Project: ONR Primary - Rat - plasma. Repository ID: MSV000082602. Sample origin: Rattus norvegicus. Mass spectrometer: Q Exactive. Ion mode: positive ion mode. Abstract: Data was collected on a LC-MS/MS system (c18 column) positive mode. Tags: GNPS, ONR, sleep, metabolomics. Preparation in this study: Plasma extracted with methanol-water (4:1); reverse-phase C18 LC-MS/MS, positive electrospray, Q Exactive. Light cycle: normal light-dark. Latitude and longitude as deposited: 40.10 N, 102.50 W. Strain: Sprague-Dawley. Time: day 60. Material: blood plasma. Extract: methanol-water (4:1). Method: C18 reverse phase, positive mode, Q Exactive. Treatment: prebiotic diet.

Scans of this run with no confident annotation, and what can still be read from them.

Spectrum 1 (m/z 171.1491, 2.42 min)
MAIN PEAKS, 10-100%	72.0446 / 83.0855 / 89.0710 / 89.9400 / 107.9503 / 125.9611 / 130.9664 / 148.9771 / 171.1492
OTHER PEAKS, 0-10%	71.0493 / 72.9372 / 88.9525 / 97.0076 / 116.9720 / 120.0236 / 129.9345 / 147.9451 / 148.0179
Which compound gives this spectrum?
Ion formula probably C9H19N2O+. Some main peaks are unassigned, so the spectrum may be mixed.

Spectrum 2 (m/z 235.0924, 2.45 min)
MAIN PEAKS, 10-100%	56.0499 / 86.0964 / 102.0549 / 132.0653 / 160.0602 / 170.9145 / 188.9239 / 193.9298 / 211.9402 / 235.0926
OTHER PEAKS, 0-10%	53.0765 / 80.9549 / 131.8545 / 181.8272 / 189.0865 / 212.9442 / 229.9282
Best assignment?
Losses from the precursor: C2H5NO2 to 160.0602. Tentatively Ethylenediaminetriacetic acid, O=C(O)CNCCN(CC(=O)O)CC(=O)O (C8H14N2O6, [M+H]+). Class: Carboxylic acids and derivatives. A better scan would help confirm this. (p = 0.62).
Structure candidates for C8H14N2O6 [M+H]+, most likely first: Ethylenediaminetriacetic acid, O=C(O)CNCCN(CC(=O)O)CC(=O)O: 0.62; something else: 0.38

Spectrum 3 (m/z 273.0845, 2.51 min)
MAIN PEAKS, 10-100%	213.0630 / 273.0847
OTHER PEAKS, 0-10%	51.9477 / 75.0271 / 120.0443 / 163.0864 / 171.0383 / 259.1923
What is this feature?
Losses from the precursor: C2H4O2 to 213.0630. Ion formula probably C12H14N2NaO4+. (p = 0.71)

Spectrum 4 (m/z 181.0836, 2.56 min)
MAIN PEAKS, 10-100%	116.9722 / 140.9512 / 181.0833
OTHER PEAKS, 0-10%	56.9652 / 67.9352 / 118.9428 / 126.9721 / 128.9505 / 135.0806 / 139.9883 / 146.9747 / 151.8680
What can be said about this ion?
Reads as inorganic or metal-containing ion. (p = 0.80)

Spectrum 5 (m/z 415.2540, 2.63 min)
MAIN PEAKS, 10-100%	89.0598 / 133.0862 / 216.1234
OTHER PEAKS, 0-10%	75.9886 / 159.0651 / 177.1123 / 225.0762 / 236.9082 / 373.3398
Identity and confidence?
Fragments: 133.0862 C6H13O3+, 89.0598 C4H9O2+. Likely Nonaethylene glycol, OCCOCCOCCOCCOCCOCCOCCOCCOCCO (C18H38O10, [M+H]+). (p = 0.90).
Structure candidates for C18H38O10 [M+H]+, most likely first: Nonaethylene glycol, OCCOCCOCCOCCOCCOCCOCCOCCOCCO: 0.90; something else: 0.10

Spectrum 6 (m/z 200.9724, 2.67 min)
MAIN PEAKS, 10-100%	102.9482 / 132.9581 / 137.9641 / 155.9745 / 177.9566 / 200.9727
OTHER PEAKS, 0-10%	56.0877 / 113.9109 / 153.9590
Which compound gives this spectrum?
Reads as inorganic or metal-containing ion. (p = 0.80)

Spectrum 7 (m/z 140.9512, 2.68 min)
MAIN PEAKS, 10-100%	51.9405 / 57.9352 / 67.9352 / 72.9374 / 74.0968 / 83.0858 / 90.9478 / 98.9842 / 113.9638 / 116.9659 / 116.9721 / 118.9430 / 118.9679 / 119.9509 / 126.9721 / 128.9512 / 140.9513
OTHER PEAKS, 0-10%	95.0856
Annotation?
Reads as inorganic or metal-containing ion. (p = 0.80)

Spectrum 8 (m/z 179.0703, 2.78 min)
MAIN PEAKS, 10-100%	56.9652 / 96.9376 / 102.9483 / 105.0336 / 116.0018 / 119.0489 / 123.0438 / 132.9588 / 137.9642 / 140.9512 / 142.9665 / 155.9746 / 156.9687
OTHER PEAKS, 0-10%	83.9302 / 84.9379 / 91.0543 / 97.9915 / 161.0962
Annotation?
Losses from the precursor: C2H4O2 to 119.0489. Fragments: 123.0438 C7H7O2+, 119.0489 C8H7O+, 105.0336 C7H5O+. Ion formula probably C10H11O3+.

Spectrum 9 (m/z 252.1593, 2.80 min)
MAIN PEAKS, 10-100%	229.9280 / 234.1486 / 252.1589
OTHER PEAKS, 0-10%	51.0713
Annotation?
Losses from the precursor: H2O to 234.1486. Ion C14H22NO3+, likely [M+H]+ of C14H21NO3; structure open. (p = 0.79).
Structure candidates for C14H21NO3 [M+H]+, most likely first: (2,3-dimethoxyphenyl)-piperidin-4-ylmethanol, COc1cccc(C(O)C2CCNCC2)c1OC: 0.26; something else: 0.74

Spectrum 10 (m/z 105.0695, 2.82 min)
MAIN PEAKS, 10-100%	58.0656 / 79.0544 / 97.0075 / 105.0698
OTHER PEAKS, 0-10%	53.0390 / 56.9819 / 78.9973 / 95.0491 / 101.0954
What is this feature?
The ion is C8H9+.

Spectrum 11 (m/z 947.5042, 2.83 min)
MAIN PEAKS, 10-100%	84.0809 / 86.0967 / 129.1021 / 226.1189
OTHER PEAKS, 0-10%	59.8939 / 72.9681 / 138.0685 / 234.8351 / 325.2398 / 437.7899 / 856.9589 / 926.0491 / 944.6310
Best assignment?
No annotation.

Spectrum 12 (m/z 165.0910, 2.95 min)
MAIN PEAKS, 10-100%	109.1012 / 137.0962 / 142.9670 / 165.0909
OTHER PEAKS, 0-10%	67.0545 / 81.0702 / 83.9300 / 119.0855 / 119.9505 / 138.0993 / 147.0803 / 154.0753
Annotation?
Losses from the precursor: CO to 137.0962. Ion C10H13O2+, likely [M+H]+ of C10H12O2; structure open. Class: Organooxygen compounds. (p = 0.90).
Structure candidates for C10H12O2 [M+H]+, most likely first: Duroquinone, CC1=C(C)C(=O)C(C)=C(C)C1=O: 0.49; something else: 0.51

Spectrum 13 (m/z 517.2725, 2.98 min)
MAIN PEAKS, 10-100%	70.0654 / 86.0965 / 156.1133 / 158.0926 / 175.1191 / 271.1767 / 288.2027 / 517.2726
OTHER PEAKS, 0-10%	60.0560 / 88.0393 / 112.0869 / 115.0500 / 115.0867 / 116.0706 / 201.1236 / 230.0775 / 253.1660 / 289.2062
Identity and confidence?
Ion C20H37N8O8+, likely [M+H]+ of C20H36N8O8; structure open. Class: Polypeptides. (p = 0.84)

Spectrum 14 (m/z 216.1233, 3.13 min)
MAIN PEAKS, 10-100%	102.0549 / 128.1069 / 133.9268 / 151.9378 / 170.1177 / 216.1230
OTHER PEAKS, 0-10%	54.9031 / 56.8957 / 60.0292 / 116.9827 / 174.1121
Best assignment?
Losses from the precursor: CH2O2 to 170.1177. Ion formula probably C10H18NO4+. Class: Carboxylic acids and derivatives. (p = 0.73)

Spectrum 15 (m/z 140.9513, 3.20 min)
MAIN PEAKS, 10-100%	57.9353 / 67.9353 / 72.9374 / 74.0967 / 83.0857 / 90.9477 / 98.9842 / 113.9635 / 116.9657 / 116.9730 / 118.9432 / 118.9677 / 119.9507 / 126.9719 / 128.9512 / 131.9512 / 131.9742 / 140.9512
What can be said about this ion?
Reads as inorganic or metal-containing ion. (p = 0.80)

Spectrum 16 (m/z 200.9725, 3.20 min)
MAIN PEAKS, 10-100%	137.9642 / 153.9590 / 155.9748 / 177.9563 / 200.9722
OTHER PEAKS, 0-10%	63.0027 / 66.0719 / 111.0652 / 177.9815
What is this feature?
Reads as inorganic or metal-containing ion. (p = 0.80)

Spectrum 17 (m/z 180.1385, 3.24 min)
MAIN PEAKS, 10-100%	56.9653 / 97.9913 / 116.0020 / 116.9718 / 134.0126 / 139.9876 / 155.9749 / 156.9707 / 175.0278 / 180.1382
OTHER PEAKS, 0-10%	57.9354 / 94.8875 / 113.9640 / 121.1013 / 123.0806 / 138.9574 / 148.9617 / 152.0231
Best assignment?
No confident match or formula.

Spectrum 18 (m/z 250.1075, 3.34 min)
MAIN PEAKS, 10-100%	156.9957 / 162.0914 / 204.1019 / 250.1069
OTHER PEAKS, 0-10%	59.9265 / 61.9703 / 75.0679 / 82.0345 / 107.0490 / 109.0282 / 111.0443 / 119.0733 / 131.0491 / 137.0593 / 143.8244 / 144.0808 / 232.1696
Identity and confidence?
Losses from the precursor: CH2O2 to 204.1019. Assigned ions: 204.1019 C12H14NO2+, 162.0914 C10H12NO+, 144.0808 C10H10N+, 131.0491 C9H7O+, 109.0282 C6H5O2+, 107.0490 C7H7O+. Ion formula probably C13H16NO4+. (p = 0.65)

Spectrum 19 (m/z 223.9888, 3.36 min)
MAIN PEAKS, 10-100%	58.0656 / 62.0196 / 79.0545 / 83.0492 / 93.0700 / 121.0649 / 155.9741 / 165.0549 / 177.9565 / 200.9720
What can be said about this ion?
No annotation.

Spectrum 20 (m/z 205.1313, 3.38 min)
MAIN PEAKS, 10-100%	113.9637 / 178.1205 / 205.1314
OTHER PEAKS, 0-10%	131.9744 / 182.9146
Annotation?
Losses from the precursor: HCN to 178.1205. Ion formula probably C10H18N2NaO+. A better scan would help confirm this. (p = 0.77)

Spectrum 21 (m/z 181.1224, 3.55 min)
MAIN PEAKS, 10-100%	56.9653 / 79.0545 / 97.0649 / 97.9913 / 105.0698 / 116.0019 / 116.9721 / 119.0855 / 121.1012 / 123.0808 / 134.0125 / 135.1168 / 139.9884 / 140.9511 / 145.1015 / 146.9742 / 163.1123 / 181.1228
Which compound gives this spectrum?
Losses from the precursor: H2O to 163.1123, 2 H2O to 145.1015, CH2O2 to 135.1168, C2H4O2 to 121.1012. Ion formula probably C11H17O2+. A better scan would help confirm this. Some main peaks are unassigned, so the spectrum may be mixed.

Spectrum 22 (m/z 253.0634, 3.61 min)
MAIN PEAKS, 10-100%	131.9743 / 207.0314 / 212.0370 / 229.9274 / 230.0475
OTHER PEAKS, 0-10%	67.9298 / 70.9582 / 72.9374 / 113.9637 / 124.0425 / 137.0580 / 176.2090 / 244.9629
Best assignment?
Likely iron adduct ion: FeC10H17N2O2+. (p = 0.66)

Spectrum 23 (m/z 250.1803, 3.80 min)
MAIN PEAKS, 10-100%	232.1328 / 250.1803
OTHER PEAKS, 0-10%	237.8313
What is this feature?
Ion formula probably C15H24NO2+. A better scan would help confirm this.

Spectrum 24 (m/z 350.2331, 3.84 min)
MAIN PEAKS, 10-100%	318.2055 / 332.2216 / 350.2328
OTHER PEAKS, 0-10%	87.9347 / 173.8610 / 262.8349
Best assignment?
Losses from the precursor: H2O to 332.2216. Ion formula probably C20H32NO4+. (p = 0.60)

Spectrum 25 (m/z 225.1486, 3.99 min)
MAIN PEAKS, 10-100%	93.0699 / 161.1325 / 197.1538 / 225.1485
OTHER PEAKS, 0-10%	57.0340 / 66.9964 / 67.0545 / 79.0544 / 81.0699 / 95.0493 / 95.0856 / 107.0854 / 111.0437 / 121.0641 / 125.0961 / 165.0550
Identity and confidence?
Losses from the precursor: CO to 197.1538, CH2O2 + H2O to 161.1325. Ion formula probably C13H21O3+. (p = 0.89)
